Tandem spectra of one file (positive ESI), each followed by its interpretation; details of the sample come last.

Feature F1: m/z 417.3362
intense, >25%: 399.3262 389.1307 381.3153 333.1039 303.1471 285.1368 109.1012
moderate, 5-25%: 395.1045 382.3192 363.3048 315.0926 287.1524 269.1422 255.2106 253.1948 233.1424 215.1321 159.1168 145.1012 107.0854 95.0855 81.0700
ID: Ion formula C27H45O3+; adduct and structure open. Class: Steroids and steroid derivatives. (p = 0.99). Eluted at 5.1 min.
Chance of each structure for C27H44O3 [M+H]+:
- epoxy-7alpha-hydroxycholesterol, CC(CCC1OC1(C)C)C1CCC2C3C(O)C=C4CC(O)CCC4(C)C3CCC12C (0.14)
- Calcitriol, C=C1C(=CC=C2CCCC3(C)C2CCC3C(C)CCCC(C)(C)O)CC(O)CC1O (0.13)
- Secalciferol, C=C1CCC(O)CC1=CC=C1CCCC2(C)C1CCC2C(C)CCC(O)C(C)(C)O (0.10)
- Tacalcitol, C=C1C(=CC=C2CCCC3(C)C2CCC3C(C)CCC(O)C(C)C)CC(O)CC1O (0.05)
- none of these (0.58)
Peaks:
- 399.3262 C27H43O2+ (H2O lost)
- 381.3153 C27H41O+ (2 H2O lost)
- 363.3048 C27H39+ (3 H2O lost)
- 255.2106 C19H27+
- 159.1168 C12H15+
- 145.1012 C11H13+
- 109.1012 C8H13+
- 107.0854 C8H11+
- 95.0855 C7H11+
- 81.0700 C6H9+

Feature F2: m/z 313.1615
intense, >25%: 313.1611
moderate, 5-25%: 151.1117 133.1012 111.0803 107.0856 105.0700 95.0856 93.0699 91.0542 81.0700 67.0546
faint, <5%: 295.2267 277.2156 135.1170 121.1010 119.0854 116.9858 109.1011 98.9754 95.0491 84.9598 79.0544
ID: Best ion formula, uncertain: C14H26NaO6+. (p = 0.59). Eluted at 5.1 min.
Peaks:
- 313.1611 precursor
- 151.1117 C10H15O+
- 135.1170 C10H15+
- 119.0854 C9H11+
- 111.0803 C7H11O+
- 109.1011 C8H13+
- 107.0856 C8H11+
- 105.0700 C8H9+
- 95.0856 C7H11+
- 95.0491 C6H7O+
- 93.0699 C7H9+
- 91.0542 C7H7+
- 81.0700 C6H9+
- 79.0544 C6H7+
- 67.0546 C5H7+

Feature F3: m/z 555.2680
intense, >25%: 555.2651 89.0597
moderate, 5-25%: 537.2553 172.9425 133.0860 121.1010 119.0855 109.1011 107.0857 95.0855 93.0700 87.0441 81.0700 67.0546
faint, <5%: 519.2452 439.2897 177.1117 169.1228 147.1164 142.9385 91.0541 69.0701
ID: Tentative formulas, best first: C23H44N2O11P+, score 0.09. Low-mass fragments fit 169.1228 C10H17O2+, 147.1164 C11H15+, 119.0855 C9H11+, 109.1011 C8H13+, 107.0857 C8H11+, 95.0855 C7H11+, 93.0700 C7H9+, 91.0541 C7H7+, 89.0597 C4H9O2+, 87.0441 C4H7O2+, 81.0700 C6H9+, 69.0701 C5H9+, 67.0546 C5H7+. Often a marker: 91.0541 (benzyl or tropylium), 89.0597 (polyethylene glycol unit); isomers are possible. Eluted at 5.1 min.

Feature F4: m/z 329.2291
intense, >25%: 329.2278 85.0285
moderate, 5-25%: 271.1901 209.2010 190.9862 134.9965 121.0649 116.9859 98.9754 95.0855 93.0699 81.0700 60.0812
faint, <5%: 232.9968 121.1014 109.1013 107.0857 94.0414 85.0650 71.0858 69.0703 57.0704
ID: Low-mass fragments fit 121.0649 C8H9O+, 109.1013 C8H13+, 107.0857 C8H11+, 95.0855 C7H11+, 93.0699 C7H9+, 85.0650 C5H9O+, 85.0285 C4H5O2+, 81.0700 C6H9+, 71.0858 C5H11+, 69.0703 C5H9+, 60.0812 C3H10N+, 57.0704 C4H9+. Often a marker: 85.0285 (the acylcarnitine marker); isomers are possible. Eluted at 5.1 min.

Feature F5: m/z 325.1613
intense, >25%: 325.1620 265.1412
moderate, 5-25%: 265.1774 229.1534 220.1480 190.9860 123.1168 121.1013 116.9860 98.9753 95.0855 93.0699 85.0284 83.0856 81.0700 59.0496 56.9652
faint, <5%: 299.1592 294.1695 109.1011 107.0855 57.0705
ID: C15H26NaO6+; most likely C15H26O6 as [M+Na]+. No structure assigned. A better scan would help confirm this. (p = 0.86). Eluted at 5.1 min.
Peaks:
- 325.1620 precursor
- 265.1412 C13H22NaO4+ (C2H4O2 lost)
- 123.1168 C9H15+
- 109.1011 C8H13+
- 107.0855 C8H11+
- 95.0855 C7H11+
- 93.0699 C7H9+
- 85.0284 C4H5O2+
- 83.0856 C6H11+
- 81.0700 C6H9+
- 59.0496 C3H7O+
- 57.0705 C4H9+

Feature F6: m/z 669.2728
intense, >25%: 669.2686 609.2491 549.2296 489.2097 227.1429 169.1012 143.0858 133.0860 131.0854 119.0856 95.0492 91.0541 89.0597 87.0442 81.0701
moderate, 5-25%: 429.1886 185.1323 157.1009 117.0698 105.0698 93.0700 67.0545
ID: Tentative formulas, best first: C25H50O18P+, score 0.26; C27H45N2O17+, score 0.23; C30H46NaO15+, score 0.10. Mass differences fit C6H12O6 to 489.2097. Low-mass fragments fit 169.1012 C13H13+, 157.1009 C12H13+, 143.0858 C11H11+, 131.0854 C10H11+, 119.0856 C9H11+, 117.0698 C9H9+, 105.0698 C8H9+, 95.0492 C6H7O+, 93.0700 C7H9+, 91.0541 C7H7+, 89.0597 C4H9O2+, 87.0442 C4H7O2+, 81.0701 C6H9+, 67.0545 C5H7+. Often a marker: 91.0541 (benzyl or tropylium), 89.0597 (polyethylene glycol unit); isomers are possible. Eluted at 5.1 min.

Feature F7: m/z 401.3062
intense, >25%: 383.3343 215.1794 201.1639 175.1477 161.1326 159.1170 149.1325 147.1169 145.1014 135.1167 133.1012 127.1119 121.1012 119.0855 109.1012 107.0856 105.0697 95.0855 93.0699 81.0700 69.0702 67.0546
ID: Best ion formula, uncertain: C26H41O3+. (p = 0.89). Eluted at 5.1 min.
Peaks:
- 215.1794 C16H23+
- 201.1639 C15H21+
- 175.1477 C13H19+
- 161.1326 C12H17+
- 159.1170 C12H15+
- 149.1325 C11H17+
- 147.1169 C11H15+
- 145.1014 C11H13+
- 135.1167 C10H15+
- 127.1119 C8H15O+
- 119.0855 C9H11+
- 109.1012 C8H13+
- 107.0856 C8H11+
- 105.0697 C8H9+
- 95.0855 C7H11+
- 93.0699 C7H9+
- 81.0700 C6H9+
- 69.0702 C5H9+
- 67.0546 C5H7+

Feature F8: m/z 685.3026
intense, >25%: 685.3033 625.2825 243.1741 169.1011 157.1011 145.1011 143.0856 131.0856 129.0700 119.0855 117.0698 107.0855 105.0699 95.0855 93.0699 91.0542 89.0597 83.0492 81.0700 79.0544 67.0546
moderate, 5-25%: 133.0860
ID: Tentative formulas, best first: C28H49N2O17+, score 0.50. Mass differences fit C2H4O2 to 625.2825. Low-mass fragments fit 169.1011 C13H13+, 157.1011 C12H13+, 145.1011 C11H13+, 143.0856 C11H11+, 131.0856 C10H11+, 129.0700 C10H9+, 119.0855 C9H11+, 117.0698 C9H9+, 107.0855 C8H11+, 105.0699 C8H9+, 95.0855 C7H11+, 93.0699 C7H9+, 91.0542 C7H7+, 89.0597 C4H9O2+, 83.0492 C5H7O+, 81.0700 C6H9+, 79.0544 C6H7+, 67.0546 C5H7+. Often a marker: 91.0542 (benzyl or tropylium), 89.0597 (polyethylene glycol unit); isomers are possible. Eluted at 5.1 min.

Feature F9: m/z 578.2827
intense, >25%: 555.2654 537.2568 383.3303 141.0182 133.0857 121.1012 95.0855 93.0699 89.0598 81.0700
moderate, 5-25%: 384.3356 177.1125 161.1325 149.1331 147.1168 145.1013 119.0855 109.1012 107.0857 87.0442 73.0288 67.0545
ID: Low-mass fragments fit 161.1325 C12H17+, 149.1331 C11H17+, 147.1168 C11H15+, 145.1013 C11H13+, 119.0855 C9H11+, 109.1012 C8H13+, 107.0857 C8H11+, 95.0855 C7H11+, 93.0699 C7H9+, 89.0598 C4H9O2+, 87.0442 C4H7O2+, 81.0700 C6H9+, 73.0288 C3H5O2+, 67.0545 C5H7+. Often a marker: 89.0598 (polyethylene glycol unit); isomers are possible. Eluted at 5.2 min.

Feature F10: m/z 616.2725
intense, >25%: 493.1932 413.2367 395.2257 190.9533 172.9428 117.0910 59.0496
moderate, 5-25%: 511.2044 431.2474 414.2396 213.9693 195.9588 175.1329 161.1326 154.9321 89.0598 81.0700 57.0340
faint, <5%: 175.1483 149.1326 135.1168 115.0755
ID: Low-mass fragments fit 161.1326 C12H17+, 117.0910 C6H13O2+, 89.0598 C4H9O2+, 81.0700 C6H9+, 59.0496 C3H7O+, 57.0340 C3H5O+. Eluted at 5.2 min.

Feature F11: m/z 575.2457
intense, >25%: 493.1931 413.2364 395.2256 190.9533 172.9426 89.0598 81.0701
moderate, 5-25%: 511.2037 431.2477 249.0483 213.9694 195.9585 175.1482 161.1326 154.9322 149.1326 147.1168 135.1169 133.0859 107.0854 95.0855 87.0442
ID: Low-mass fragments fit 161.1326 C12H17+, 149.1326 C11H17+, 147.1168 C11H15+, 135.1169 C10H15+, 107.0854 C8H11+, 95.0855 C7H11+, 89.0598 C4H9O2+, 87.0442 C4H7O2+, 81.0701 C6H9+. Often a marker: 89.0598 (polyethylene glycol unit); isomers are possible. Eluted at 5.2 min.

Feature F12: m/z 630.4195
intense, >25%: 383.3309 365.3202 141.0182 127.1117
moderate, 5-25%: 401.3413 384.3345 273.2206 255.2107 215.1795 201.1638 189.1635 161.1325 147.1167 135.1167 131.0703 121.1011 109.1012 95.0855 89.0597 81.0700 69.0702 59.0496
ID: C33H60NO10+; most likely C33H56O10 as [M+NH4]+. No structure assigned. (p = 0.71). Eluted at 5.2 min.
Peaks:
- 401.3413 C27H45O2+
- 273.2206 C19H29O+
- 255.2107 C19H27+
- 215.1795 C16H23+
- 201.1638 C15H21+
- 189.1635 C14H21+
- 161.1325 C12H17+
- 147.1167 C11H15+
- 141.0182 C6H5O4+
- 135.1167 C10H15+
- 131.0703 C6H11O3+
- 127.1117 C8H15O+
- 109.1012 C8H13+
- 95.0855 C7H11+
- 89.0597 C4H9O2+
- 81.0700 C6H9+
- 69.0702 C5H9+
- 59.0496 C3H7O+

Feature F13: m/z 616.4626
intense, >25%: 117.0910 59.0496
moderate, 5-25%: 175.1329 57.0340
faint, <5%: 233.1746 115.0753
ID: Likely PPG (10), CC(O)COC(C)COC(C)COC(C)COC(C)COC(C)COC(C)COC(C)COC(C)COC(C)CO (C30H62O11, [M+NH4]+). Class: Organooxygen compounds. (p = 0.81). Eluted at 5.2 min.
Chance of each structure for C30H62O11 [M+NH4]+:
- PPG (10), CC(O)COC(C)COC(C)COC(C)COC(C)COC(C)COC(C)COC(C)COC(C)COC(C)CO (0.81)
- CC(O)COC(C)COC(C)COC(C)COC(C)COCC(C)OCC(C)OCC(C)OCC(C)OCC(C)O (0.06)
- none of these (0.13)
Peaks:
- 233.1746 C12H25O4+
- 175.1329 C9H19O3+
- 117.0910 C6H13O2+
- 115.0753 C6H11O2+
- 59.0496 C3H7O+
- 57.0340 C3H5O+

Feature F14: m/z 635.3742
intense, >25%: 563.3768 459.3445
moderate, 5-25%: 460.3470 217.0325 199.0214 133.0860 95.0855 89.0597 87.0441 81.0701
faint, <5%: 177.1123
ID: C33H56NaO10+; most likely C33H56O10 as [M+Na]+. No structure assigned. Class: Steroids and steroid derivatives. (p = 0.87). Eluted at 5.2 min.
Peaks:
- 459.3445 C27H48NaO4+
- 217.0325 C6H10NaO7+
- 199.0214 C6H8NaO6+
- 177.1123 C8H17O4+
- 95.0855 C7H11+
- 89.0597 C4H9O2+
- 87.0441 C4H7O2+
- 81.0701 C6H9+

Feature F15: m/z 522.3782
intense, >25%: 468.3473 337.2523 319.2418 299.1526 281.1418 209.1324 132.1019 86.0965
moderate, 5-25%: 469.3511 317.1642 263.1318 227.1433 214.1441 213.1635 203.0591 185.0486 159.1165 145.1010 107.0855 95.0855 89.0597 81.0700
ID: Likely Leucocholic acid, CC(C)CC(NC(=O)CCC(C)C1CCC2C3C(O)CC4CC(O)CCC4(C)C3CC(O)C12C)C(=O)O or a close isomer (C30H51NO6, [M+H]+). Class: Steroids and steroid derivatives. (p = 0.86). Eluted at 5.2 min.
Peaks:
- 468.3473 C30H46NO3+ (3 H2O lost)
- 281.1418 C18H19NO2+•
- 263.1318 C18H17NO+•
- 227.1433 C16H19O+
- 214.1441 C11H20NO3+
- 213.1635 C16H21+
- 209.1324 C16H17+
- 159.1165 C12H15+
- 145.1010 C11H13+
- 132.1019 C6H14NO2+
- 107.0855 C8H11+
- 95.0855 C7H11+
- 86.0965 C5H12N+
- 81.0700 C6H9+

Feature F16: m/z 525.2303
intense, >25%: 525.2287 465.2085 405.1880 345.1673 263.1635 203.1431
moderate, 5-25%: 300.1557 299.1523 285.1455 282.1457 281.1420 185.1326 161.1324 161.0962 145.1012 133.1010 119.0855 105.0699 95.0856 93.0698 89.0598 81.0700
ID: C24H38NaO11+; most likely C24H38O11 as [M+Na]+. No structure assigned. (p = 0.73). Eluted at 5.2 min.
Peaks:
- 525.2287 precursor
- 465.2085 C22H34NaO9+ (C2H4O2 lost)
- 405.1880 C20H30NaO7+
- 345.1673 C18H26NaO5+
- 285.1455 C16H22NaO3+
- 282.1457 C15H22O5+•
- 263.1635 C16H23O3+
- 203.1431 C14H19O+
- 185.1326 C14H17+
- 161.1324 C12H17+
- 161.0962 C11H13O+
- 145.1012 C11H13+
- 119.0855 C9H11+
- 105.0699 C8H9+
- 95.0856 C7H11+
- 93.0698 C7H9+
- 89.0598 C4H9O2+
- 81.0700 C6H9+

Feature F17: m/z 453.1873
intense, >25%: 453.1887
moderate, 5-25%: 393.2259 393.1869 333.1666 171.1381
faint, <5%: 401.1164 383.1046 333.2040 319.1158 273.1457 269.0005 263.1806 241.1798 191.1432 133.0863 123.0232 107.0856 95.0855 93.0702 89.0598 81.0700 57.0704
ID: C24H30NaO7+; most likely C24H30O7 as [M+Na]+. No structure assigned. This ion alone may not settle the call. (p = 0.85). Eluted at 5.3 min.
Peaks:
- 453.1887 precursor
- 333.1666 C17H26NaO5+
- 319.1158 C15H20NaO6+
- 273.1457 C15H22NaO3+
- 263.1806 C20H23+
- 241.1798 C14H25O3+
- 191.1432 C13H19O+
- 171.1381 C10H19O2+
- 107.0856 C8H11+
- 95.0855 C7H11+
- 93.0702 C7H9+
- 81.0700 C6H9+
- 57.0704 C4H9+

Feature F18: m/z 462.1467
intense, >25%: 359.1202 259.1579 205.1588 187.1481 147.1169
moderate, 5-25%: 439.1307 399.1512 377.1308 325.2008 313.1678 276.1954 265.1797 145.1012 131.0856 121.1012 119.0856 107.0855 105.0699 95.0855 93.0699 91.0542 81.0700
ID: Low-mass fragments fit 147.1169 C11H15+, 145.1012 C11H13+, 131.0856 C10H11+, 119.0856 C9H11+, 107.0855 C8H11+, 105.0699 C8H9+, 95.0855 C7H11+, 93.0699 C7H9+, 91.0542 C7H7+, 81.0700 C6H9+. Eluted at 5.3 min.

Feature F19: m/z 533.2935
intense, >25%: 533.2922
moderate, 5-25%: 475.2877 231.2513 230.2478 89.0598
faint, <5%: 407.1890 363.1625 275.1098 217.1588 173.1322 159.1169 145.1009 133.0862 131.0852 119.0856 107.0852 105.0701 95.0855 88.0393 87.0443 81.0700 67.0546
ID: C24H46NaO11+; most likely C24H46O11 as [M+Na]+. No structure assigned. A better scan would help confirm this. (p = 0.73). Eluted at 5.3 min.
Chance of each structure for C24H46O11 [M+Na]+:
- CCCCCCCC(=O)OCCOCCOCCOCCOCCOCCOCCOCC(=O)O (0.36)
- CCCCC(CC)C(=O)OCCOCCOCCOCCOCCOCCOCCOCC(=O)O (0.09)
- none of these (0.55)
Peaks:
- 533.2922 precursor
- 475.2877 C22H44NaO9+ (C2H2O2 lost)
- 407.1890 C16H32NaO10+
- 363.1625 C14H28NaO9+
- 275.1098 C10H20NaO7+
- 217.1588 C15H21O+
- 173.1322 C13H17+
- 159.1169 C12H15+
- 145.1009 C11H13+
- 131.0852 C10H11+
- 119.0856 C9H11+
- 107.0852 C8H11+
- 105.0701 C8H9+
- 95.0855 C7H11+
- 89.0598 C4H9O2+
- 87.0443 C4H7O2+
- 81.0700 C6H9+
- 67.0546 C5H7+

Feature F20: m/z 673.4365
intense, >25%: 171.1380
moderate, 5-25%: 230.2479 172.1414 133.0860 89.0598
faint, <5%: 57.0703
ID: Tentatively CCCCCCCC(=O)OCCOCCOCCOCCOCCOCCOCCOCCOCCOCCOCCOCCO (C32H64O14, [M+H]+). Class: Fatty Acyls. (p = 0.69). Eluted at 5.3 min.
Chance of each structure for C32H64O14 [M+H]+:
- CCCCCCCC(=O)OCCOCCOCCOCCOCCOCCOCCOCCOCCOCCOCCOCCO (0.69)
- CCCCC(CC)C(=O)OCCOCCOCCOCCOCCOCCOCCOCCOCCOCCOCCOCCO (0.08)
- none of these (0.23)
Peaks:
- 171.1380 C10H19O2+
- 89.0598 C4H9O2+
- 57.0703 C4H9+

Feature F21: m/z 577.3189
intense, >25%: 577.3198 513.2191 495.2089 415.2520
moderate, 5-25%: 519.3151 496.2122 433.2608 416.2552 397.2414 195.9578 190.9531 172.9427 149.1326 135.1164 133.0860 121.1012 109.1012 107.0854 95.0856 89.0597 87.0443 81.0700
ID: Best ion formula, uncertain: C26H50NaO12+. A better scan would help confirm this. (p = 0.69). Eluted at 5.3 min.
Chance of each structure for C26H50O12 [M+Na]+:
- CCCCCCCC(=O)OCCOCCOCCOCCOCCOCCOCCOCCOCC(=O)O (0.21)
- CCCCC(CC)C(=O)OCCOCCOCCOCCOCCOCCOCCOCCOCC(=O)O (0.12)
- none of these (0.67)
Peaks:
- 577.3198 precursor
- 415.2520 C18H39O10+
- 397.2414 C18H37O9+
- 149.1326 C11H17+
- 135.1164 C10H15+
- 109.1012 C8H13+
- 107.0854 C8H11+
- 95.0856 C7H11+
- 89.0597 C4H9O2+
- 87.0443 C4H7O2+
- 81.0700 C6H9+

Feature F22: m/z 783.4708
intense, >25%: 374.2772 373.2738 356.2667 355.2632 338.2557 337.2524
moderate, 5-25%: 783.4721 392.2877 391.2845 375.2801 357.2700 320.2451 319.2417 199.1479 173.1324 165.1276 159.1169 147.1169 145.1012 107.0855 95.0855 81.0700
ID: Ion formula C36H72NaO16+; adduct and structure open. This ion alone may not settle the call. Eluted at 5.3 min.

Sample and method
Organism or sample type: Homo sapiens
Instrument: Q Exactive
Study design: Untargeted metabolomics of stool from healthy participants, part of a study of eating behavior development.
Extract: ethanol-water (9:1)
Clinical group: healthy
Method: C18 RP-UHPLC, Q Exactive, positive mode
Material: stool
Dataset: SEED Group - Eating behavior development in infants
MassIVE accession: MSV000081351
